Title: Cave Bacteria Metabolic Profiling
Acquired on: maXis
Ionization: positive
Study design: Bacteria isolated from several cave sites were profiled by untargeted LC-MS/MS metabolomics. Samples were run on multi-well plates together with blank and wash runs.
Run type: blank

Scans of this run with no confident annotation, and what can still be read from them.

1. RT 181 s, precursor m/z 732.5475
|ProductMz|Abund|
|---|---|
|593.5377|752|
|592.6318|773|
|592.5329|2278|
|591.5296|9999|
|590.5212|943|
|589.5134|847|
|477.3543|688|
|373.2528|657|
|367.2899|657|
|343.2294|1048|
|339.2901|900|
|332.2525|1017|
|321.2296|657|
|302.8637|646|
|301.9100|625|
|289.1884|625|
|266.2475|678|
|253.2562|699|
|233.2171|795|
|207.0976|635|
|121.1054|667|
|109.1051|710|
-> Likely the lipid PE 35:1 (C40H78NO8P, [M+H]+).
Fragment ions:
- 343.2294: C22H31O3+
- 339.2901: C21H39O3+
- 266.2475: C17H32NO+

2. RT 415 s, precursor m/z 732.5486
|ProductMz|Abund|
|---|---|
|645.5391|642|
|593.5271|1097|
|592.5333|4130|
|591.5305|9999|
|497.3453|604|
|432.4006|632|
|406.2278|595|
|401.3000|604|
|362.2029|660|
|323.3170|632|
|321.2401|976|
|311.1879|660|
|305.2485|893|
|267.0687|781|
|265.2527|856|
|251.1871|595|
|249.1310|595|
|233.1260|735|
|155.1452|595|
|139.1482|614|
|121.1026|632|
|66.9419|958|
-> Likely the lipid PE 35:1 (C40H78NO8P, [M+H]+).
Fragment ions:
- 593.5271: C34H74O5P+
- 321.2401: C20H33O3+
- 305.2485: C20H33O2+
- 265.2527: C18H33O+
- 251.1871: C12H27O5+
- 139.1482: C10H19+
- 121.1026: C9H13+

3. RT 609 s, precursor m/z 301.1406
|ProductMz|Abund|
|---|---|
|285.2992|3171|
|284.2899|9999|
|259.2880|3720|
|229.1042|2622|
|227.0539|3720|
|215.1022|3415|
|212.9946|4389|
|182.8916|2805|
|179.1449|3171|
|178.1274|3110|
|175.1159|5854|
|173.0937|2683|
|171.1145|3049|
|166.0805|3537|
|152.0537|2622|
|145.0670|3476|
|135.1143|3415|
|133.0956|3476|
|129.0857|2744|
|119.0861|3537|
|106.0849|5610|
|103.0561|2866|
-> By mass alone: 133.0956 C5H13N2O2+, 106.0849 C4H12NO2+. No confident formula. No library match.

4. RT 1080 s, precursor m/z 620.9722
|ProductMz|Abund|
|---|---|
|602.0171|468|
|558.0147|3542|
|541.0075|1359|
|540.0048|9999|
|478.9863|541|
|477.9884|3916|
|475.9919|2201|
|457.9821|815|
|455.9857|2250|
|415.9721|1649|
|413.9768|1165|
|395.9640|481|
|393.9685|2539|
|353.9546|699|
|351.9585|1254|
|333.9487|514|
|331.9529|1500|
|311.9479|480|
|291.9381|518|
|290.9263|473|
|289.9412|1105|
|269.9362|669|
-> Reads as inorganic or metal-containing ion.
